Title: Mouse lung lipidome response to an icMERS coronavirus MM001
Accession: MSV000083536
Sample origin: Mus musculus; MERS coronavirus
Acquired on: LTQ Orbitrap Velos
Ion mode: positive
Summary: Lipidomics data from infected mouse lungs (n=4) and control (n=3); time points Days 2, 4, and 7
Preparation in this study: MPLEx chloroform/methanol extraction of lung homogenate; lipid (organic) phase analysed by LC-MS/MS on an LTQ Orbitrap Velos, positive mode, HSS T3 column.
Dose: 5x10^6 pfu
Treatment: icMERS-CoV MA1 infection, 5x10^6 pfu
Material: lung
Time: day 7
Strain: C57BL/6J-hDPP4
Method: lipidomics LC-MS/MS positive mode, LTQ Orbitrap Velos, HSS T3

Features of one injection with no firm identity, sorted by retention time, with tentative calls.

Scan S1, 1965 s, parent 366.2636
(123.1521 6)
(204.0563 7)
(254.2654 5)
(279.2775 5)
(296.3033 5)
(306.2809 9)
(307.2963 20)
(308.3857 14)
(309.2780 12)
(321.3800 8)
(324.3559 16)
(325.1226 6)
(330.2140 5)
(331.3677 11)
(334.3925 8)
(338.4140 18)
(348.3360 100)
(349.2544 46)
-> Tentative composition C21H36NO4+. Some main peaks are unassigned, so the spectrum may be mixed.

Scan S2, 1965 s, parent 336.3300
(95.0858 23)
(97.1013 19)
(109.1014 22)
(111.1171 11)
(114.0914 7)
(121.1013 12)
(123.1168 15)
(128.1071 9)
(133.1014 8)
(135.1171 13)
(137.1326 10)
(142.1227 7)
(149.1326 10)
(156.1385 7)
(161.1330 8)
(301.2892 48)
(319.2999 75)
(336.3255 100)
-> By mass alone: 135.1171 C10H15+, 133.1014 C10H13+, 123.1168 C9H15+, 121.1013 C9H13+, 111.1171 C8H15+, 109.1014 C8H13+, 97.1013 C7H13+, 95.0858 C7H11+. Formula: undetermined. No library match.

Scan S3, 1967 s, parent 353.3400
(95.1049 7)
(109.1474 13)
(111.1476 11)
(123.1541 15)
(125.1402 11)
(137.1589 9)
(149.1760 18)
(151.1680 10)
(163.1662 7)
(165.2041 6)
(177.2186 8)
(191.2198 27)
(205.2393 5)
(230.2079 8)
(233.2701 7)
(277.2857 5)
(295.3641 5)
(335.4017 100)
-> Ion formula C23H45O2+; adduct and structure open. A better scan would help confirm this. Some main peaks are unassigned, so the spectrum may be mixed.

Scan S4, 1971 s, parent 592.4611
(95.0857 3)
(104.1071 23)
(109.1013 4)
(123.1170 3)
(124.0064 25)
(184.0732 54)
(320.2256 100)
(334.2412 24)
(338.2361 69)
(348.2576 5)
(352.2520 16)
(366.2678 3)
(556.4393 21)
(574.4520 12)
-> Neutral losses: H2O to 574.4520, 2 H2O to 556.4393. Ranked ion formulas (unconfirmed): C32H66NO6S+ (100% of fragment height). If right, neutral C32H65NO6S, [M+H]+. If C32H66NO6S+: main product ions: 574.4520 C32H64NO5S+, 556.4393 C32H62NO4S+, 352.2520 C17H38NO4S+, 348.2576 C18H38NO3S+, 338.2361 C16H36NO4S+, 334.2412 C17H36NO3S+, 320.2256 C16H34NO3S+, 124.0064 C2H6NO3S+, 104.1071 C5H14NO+. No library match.

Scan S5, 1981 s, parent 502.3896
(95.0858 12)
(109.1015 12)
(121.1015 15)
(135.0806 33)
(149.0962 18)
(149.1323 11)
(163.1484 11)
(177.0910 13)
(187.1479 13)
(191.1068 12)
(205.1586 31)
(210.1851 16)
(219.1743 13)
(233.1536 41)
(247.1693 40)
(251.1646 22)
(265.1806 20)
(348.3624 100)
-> Ranked ion formulas (unconfirmed): C31H52NO4+ (100% of fragment height); C28H56NO4S+ (100% of fragment height). If C31H52NO4+: fragment formulas: 348.3624 C24H46N+, 265.1806 C16H25O3+, 251.1646 C15H23O3+, 247.1693 C16H23O2+, 233.1536 C15H21O2+, 219.1743 C15H23O+, 210.1851 C13H24NO+, 205.1586 C14H21O+, 191.1068 C12H15O2+, 187.1479 C14H19+, 177.0910 C11H13O2+, 163.1484 C12H19+, 149.1323 C11H17+, 149.0962 C10H13O+, 135.0806 C9H11O+, 121.1015 C9H13+, 109.1015 C8H13+, 95.0858 C7H11+. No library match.

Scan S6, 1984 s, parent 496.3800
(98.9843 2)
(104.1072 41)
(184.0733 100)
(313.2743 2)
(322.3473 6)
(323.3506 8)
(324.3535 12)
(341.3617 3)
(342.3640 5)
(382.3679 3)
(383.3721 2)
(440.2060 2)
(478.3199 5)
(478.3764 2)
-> Tentative composition C25H55NO6P+. Likely class: Glycerophospholipids. (p = 0.65).
Annotated peaks: 104.1072: C5H14NO+ | 184.0733: C5H15NO4P+ | 322.3473: C22H44N+
Possible structures for C25H54NO6P [M+H]+ (probability): 1-O-hexadecyl-2-C-methyl-3-phosphatidylcholine, CCCCCCCCCCCCCCCCOCC(C)(O)COP(=O)([O-])OCC[N+](C)(C)C: 9% | other: 91%

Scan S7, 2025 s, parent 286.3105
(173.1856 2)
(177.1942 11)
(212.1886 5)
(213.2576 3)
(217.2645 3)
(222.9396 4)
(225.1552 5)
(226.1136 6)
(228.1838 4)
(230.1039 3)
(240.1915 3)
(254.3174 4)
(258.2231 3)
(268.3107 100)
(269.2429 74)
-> Tentative composition C18H40NO+. Some main peaks are unassigned, so the spectrum may be mixed.

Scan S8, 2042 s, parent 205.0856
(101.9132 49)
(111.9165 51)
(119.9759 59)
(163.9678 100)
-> Tentative composition C12H13O3+.

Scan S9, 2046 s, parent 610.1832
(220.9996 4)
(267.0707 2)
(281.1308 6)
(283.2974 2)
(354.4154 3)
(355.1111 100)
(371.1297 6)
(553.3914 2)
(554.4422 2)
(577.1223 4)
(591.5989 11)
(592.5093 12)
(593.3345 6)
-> Likely siloxane background ion. A better scan would help confirm this. (p = 0.93)

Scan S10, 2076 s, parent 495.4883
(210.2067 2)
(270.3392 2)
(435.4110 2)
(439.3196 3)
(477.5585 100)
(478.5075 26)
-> Ion formula C31H63N2O2+; adduct and structure open. A better scan would help confirm this. Some main peaks are unassigned, so the spectrum may be mixed.

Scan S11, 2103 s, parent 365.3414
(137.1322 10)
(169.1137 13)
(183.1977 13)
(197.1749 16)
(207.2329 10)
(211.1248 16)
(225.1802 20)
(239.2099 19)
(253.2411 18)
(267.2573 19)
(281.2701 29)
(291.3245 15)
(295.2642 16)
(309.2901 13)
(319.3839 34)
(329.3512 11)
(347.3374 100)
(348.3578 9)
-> Tentative composition C24H45O2+. Some main peaks are unassigned, so the spectrum may be mixed.

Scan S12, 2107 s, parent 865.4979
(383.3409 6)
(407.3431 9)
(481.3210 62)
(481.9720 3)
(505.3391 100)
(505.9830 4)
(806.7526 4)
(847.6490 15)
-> Ion formula C48H75NaO10P+; adduct and structure open. A better scan would help confirm this.

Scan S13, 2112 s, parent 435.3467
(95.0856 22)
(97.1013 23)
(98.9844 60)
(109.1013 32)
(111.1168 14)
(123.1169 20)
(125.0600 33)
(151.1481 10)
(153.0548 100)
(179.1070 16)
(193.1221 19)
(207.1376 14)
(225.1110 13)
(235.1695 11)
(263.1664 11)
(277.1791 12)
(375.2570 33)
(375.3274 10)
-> Neutral losses: C2H4O2 to 375.3274. By mass alone: 151.1481 C11H19+, 123.1169 C9H15+, 111.1168 C8H15+, 109.1013 C8H13+, 97.1013 C7H13+, 95.0856 C7H11+. Formula: undetermined. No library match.

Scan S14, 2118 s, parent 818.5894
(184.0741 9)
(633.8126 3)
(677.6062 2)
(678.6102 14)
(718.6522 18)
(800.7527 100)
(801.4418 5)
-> Tentative composition C44H85NO10P+. Some main peaks are unassigned, so the spectrum may be mixed.

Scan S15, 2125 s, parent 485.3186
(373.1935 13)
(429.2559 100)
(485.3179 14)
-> Tentative composition C30H46O3P+. Likely class: Benzene and substituted derivatives. (p = 0.60).
Annotated peaks: 373.1935: C22H30O3P+ | 429.2559: C26H38O3P+ (C4H8 lost) | 485.3179: C30H46O3P+ precursor

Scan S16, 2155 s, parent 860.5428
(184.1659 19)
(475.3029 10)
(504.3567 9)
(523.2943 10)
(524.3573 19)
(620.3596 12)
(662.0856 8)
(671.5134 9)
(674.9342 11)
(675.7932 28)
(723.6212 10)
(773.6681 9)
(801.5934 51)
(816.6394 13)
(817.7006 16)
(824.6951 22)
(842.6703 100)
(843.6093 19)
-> Tentative composition C48H79NO10P+. Some main peaks are unassigned, so the spectrum may be mixed.

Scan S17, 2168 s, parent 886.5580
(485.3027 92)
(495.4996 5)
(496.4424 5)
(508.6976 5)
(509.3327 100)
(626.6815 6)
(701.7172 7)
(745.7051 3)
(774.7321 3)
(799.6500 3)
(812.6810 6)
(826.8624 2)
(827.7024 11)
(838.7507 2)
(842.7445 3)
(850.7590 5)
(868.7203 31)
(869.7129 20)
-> Tentative composition C50H81NO10P+. A better scan would help confirm this.

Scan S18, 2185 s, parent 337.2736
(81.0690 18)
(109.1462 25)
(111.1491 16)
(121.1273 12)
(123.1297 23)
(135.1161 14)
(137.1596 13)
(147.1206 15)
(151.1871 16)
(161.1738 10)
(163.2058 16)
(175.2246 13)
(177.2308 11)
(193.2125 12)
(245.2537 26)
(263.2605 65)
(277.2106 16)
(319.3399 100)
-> Tentative composition C21H37O3+. Some main peaks are unassigned, so the spectrum may be mixed.

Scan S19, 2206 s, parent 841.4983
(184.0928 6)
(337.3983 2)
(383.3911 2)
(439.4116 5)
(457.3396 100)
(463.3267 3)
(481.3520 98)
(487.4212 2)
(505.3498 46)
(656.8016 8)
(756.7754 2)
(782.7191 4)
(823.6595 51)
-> C46H75NaO10P+; most likely C46H75O10P as [M+Na]+. No structure assigned. Likely class: Glycerophospholipids. A better scan would help confirm this. (p = 0.86).
Annotated peaks: 439.4116: C28H55O3+ | 457.3396: C24H51NaO4P+

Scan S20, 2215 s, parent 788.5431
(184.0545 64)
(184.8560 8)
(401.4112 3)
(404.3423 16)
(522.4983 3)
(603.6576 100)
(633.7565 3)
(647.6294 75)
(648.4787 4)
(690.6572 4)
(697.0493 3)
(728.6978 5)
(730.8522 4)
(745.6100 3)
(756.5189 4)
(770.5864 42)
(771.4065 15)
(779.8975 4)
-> Tentative composition C42H79NO10P+. Some main peaks are unassigned, so the spectrum may be mixed.

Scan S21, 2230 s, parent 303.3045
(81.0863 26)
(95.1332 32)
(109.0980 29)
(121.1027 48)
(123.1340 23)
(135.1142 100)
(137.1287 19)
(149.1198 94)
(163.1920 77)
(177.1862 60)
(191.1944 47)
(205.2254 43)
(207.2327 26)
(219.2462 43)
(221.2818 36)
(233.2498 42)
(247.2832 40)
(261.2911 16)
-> Ion formula C22H39+; adduct and structure open. A better scan would help confirm this. Some main peaks are unassigned, so the spectrum may be mixed.

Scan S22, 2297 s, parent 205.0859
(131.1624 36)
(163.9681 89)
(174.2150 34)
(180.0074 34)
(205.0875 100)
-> Tentative composition C12H13O3+.

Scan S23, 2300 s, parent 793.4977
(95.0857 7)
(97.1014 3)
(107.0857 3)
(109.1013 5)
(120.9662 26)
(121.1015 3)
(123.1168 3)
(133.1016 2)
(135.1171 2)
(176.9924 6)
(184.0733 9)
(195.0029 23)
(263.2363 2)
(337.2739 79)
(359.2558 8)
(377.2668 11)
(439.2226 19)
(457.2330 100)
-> C42H75NaO10P+; most likely C42H75O10P as [M+Na]+. No structure assigned. Likely class: Glycerophospholipids. (p = 0.72).
Annotated peaks: 95.0857: C7H11+ | 109.1013: C8H13+ | 176.9924: C3H7NaO5P+ | 195.0029: C3H9NaO6P+

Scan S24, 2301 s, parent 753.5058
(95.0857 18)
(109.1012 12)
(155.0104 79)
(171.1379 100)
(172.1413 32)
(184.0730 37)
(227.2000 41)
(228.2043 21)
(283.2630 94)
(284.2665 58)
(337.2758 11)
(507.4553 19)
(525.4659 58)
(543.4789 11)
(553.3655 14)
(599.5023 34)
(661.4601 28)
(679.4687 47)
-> By mass alone: 109.1012 C8H13+, 95.0857 C7H11+. Formula: undetermined. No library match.

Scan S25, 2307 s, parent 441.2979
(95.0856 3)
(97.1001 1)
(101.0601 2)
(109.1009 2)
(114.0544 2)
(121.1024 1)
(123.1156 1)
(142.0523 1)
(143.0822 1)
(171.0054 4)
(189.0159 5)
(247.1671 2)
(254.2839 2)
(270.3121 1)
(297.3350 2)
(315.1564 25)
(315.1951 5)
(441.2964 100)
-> C26H42NaO4+; most likely C26H42O4 as [M+Na]+. No structure assigned. Likely class: Benzene and substituted derivatives. (p = 0.70).
Annotated peaks: 95.0856: C7H11+ | 97.1001: C7H13+ | 101.0601: C5H9O2+ | 109.1009: C8H13+ | 121.1024: C9H13+ | 189.0159: C8H6NaO4+ | 247.1671: C14H24NaO2+ | 315.1564: C17H24NaO4+ | 441.2964: C26H42NaO4+ precursor
Possible structures for C26H42O4 [M+Na]+ (probability): Diisononyl phthalate, CC(C)CCCCCCOC(=O)c1ccccc1C(=O)OCCCCCCC(C)C: 30% | Bis(3,5,5-trimethylhexyl) phthalate, CC(CCOC(=O)c1ccccc1C(=O)OCCC(C)CC(C)(C)C)CC(C)(C)C: 4% | CCCCCCCCCOC(=O)c1ccccc1C(=O)OCC(C)CCC(C)CC: 4% | other: 62%
